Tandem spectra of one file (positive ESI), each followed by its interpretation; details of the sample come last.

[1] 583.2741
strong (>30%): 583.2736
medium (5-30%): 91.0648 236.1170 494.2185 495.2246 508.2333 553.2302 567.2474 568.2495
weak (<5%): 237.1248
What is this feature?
No confident match or formula. Observed at 5.5 min.

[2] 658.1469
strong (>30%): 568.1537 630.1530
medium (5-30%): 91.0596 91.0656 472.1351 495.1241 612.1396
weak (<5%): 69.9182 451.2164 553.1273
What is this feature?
Mass differences fit CO to 630.1530, CH2O2 to 612.1396. Observed at 5.7 min.

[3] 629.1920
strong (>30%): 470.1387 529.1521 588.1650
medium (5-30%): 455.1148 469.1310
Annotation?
Ranked ion formulas (unconfirmed): C37H29N2O8+, score 0.23. Observed at 5.7 min.

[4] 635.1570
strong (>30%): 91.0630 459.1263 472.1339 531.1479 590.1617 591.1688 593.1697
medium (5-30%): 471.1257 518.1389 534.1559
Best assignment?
Mass differences fit CO2 to 591.1688, C6H8O6 to 459.1263. Observed at 5.8 min.

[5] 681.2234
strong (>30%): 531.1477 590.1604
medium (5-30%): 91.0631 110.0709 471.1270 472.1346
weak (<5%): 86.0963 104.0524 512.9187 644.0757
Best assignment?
Mass differences fit C3H9NO2 to 590.1604. Small ions: 110.0709 C5H8N3+. Observed at 5.8 min.

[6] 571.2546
strong (>30%): 571.2545 [C32H35N4O6+ precursor]
medium (5-30%): 91.0628 225.1019 [C14H13N2O+] 343.1292 [C18H19N2O5+] 390.1809 [C23H24N3O3+] 481.1872 [C28H25N4O4+ (C4H10O2 lost)] 497.2193 [C29H29N4O4+ (C3H6O2 lost)] 556.2277
weak (<5%): 239.1175 [C15H15N2O+] 541.2043
What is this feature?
Tentative composition C32H35N4O6+. (p = 0.52). Observed at 6.0 min.

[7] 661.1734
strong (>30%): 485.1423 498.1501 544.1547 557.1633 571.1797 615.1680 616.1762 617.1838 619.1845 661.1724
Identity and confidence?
Mass differences fit CO2 to 617.1838, CH2O2 to 615.1680, C6H8O6 to 485.1423. Observed at 6.1 min.

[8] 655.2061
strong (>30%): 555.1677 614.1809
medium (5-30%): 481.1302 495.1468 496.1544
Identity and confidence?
Unknown. Observed at 6.1 min.

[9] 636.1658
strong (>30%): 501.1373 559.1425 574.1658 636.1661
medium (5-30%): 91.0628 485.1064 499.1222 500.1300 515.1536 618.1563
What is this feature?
Mass differences fit H2O to 618.1563. Ranked ion formulas (unconfirmed): C27H33ClF2NO12+, score 0.50. Observed at 6.1 min.

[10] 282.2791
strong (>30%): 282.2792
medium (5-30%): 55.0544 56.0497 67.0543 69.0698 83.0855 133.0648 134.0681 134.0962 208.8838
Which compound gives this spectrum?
Ion formula C18H36NO+; adduct and structure open. May be an in-source fragment. Observed at 7.1 min.

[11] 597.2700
strong (>30%): 567.2236 [C32H31N4O6+ (C2H6 lost)] 597.2715 [C34H37N4O6+ precursor]
medium (5-30%): 224.2652 237.1026 [C15H13N2O+] 299.1378 [C17H19N2O3+] 383.9692 435.1794 [C26H27O6+] 450.2068 [C30H28NO3+] 458.3915 582.2433
Identity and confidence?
Ion C34H37N4O6+, likely [M+H]+ of C34H36N4O6; structure open. Likely class: Tetrapyrroles and derivatives. A better scan would help confirm this. (p = 0.74). Observed at 7.3 min.

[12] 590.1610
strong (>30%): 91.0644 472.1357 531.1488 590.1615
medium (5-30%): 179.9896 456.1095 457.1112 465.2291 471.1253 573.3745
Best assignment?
No confident match or formula. Observed at 7.4 min.

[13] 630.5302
strong (>30%): 81.0696 [C6H9+] 95.0857 [C7H11+] 279.2321 [C18H31O2+] 297.2422 [C18H33O3+] 590.1613
medium (5-30%): 67.0543 [C5H7+] 109.1010 [C8H13+] 253.2161 [C16H29O2+] 261.2213 [C18H29O+] 531.1484
Which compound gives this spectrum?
Ion C36H72NO7+, likely [M+NH4]+ of C36H68O7; structure open. (p = 0.88). Observed at 7.8 min.

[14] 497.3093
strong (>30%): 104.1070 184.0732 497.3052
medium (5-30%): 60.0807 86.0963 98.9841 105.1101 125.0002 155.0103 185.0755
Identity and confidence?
Small ions: 104.1070 C5H14NO+, 86.0963 C5H12N+, 60.0807 C3H10N+. Observed at 7.8 min.

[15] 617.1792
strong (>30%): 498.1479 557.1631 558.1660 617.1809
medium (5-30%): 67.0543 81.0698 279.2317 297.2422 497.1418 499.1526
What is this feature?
Small ions: 81.0698 C6H9+, 67.0543 C5H7+. Ranked ion formulas (unconfirmed): C23H34N2NaO16+, score 0.10. Observed at 7.8 min.

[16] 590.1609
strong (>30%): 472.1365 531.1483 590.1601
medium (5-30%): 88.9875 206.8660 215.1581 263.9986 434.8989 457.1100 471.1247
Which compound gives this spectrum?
Ranked ion formulas (unconfirmed): C26H28N3O13+, score 0.10. Observed at 7.9 min.

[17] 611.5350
strong (>30%): 70.0651 [C4H8N+] 115.0865 [C5H11N2O+] 611.5363 [C36H71N2O5+ precursor]
medium (5-30%): 67.0542 [C5H7+] 81.0698 [C6H9+] 95.0855 [C7H11+] 109.1011 [C8H13+] 116.0706 [C5H10NO2+] 351.2999 [C21H39N2O2+] 369.3085
What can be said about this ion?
Tentatively 5-amino-2-(7-octadecanoyloxytridecanoylamino)pentanoic acid, CCCCCCCCCCCCCCCCCC(=O)OC(CCCCCC)CCCCCC(=O)NC(CCCN)C(=O)O or a related isomer (C36H70N2O5, [M+H]+). Likely class: Carboxylic acids and derivatives. (p = 0.52). Observed at 8.4 min.

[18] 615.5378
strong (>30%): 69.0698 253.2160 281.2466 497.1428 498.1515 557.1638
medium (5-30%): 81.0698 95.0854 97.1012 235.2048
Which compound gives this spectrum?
Tentative composition C36H72NO6+. The selected precursor is its M+1 isotope peak. (p = 0.76). Observed at 8.6 min.

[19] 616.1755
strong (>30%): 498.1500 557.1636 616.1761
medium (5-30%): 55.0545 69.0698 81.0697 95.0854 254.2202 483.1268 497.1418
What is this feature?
Small ions: 95.0854 C7H11+, 81.0697 C6H9+, 69.0698 C5H9+, 55.0545 C4H7+. Observed at 8.6 min.

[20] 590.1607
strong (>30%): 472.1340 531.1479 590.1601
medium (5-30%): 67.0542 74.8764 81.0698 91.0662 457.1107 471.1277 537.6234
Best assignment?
Small ions: 81.0698 C6H9+, 67.0542 C5H7+. Observed at 8.6 min.

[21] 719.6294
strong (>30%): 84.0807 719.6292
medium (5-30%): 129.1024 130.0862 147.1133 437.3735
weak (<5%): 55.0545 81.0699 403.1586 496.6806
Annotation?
Ranked ion formulas (unconfirmed): C44H83N2O5+, score 0.79. Assuming C44H83N2O5+: fragments: 437.3735 C26H49N2O3+, 147.1133 C6H15N2O2+, 130.0862 C6H12NO2+, 129.1024 C6H13N2O+, 84.0807 C5H10N+, 81.0699 C6H9+, 55.0545 C4H7+. Observed at 8.7 min.

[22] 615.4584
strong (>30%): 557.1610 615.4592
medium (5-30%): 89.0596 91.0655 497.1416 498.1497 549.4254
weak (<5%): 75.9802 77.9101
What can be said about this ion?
Tentative composition C36H64NaO6+. This ion alone may not settle the call. Observed at 8.8 min.

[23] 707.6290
strong (>30%): 70.0651 [C4H8N+] 115.0865 [C5H11N2O+] 707.6303 [C43H83N2O5+ precursor]
medium (5-30%): 67.0543 [C5H7+] 81.0698 [C6H9+] 113.0707 [C5H9N2O+] 116.0706 [C5H10NO2+] 159.1938 405.3475 [C25H45N2O2+] 423.3553
Identity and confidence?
Tentatively CCCCCCCCCCC=CCCCCCC(CCCCCCCC(=O)NC(CCCN)C(=O)O)OC(=O)CCCCCCCCCCC or a related isomer (C43H82N2O5, [M+H]+). Likely class: Carboxylic acids and derivatives. (p = 0.52). Observed at 9.0 min.
Ranked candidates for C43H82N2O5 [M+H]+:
- CCCCCCCCCCC=CCCCCCC(CCCCCCCC(=O)NC(CCCN)C(=O)O)OC(=O)CCCCCCCCCCC, p=0.18
- CCCCCCCCC=CCCCC(CCCCCCCC(=O)NC(CCCN)C(=O)O)OC(=O)CCCCCCCCCCCCCCC, p=0.16
- CCCCCCCCCCC=CCCCC(CCCCCCCC(=O)NC(CCCN)C(=O)O)OC(=O)CCCCCCCCCCCCC, p=0.06
- CCCCCCCCC=CCCCCCCCCCCCC(=O)OC(CCCCCCCC)CCCCCCC(=O)NC(CCCN)C(=O)O, p=0.05
- CCCCCCCCC=CCCCCCCCCCC(=O)OC(CCCCCCCCC)CCCCCCCC(=O)NC(CCCN)C(=O)O, p=0.04
- not listed, p=0.51

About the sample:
Sample origin: Mus musculus
Instrument: Q Exactive
Genotype: heterozygous Baat knockout
Extract: 70% methanol
Material: feces
Data set: BAAT knockout mouse metabolome
Accession: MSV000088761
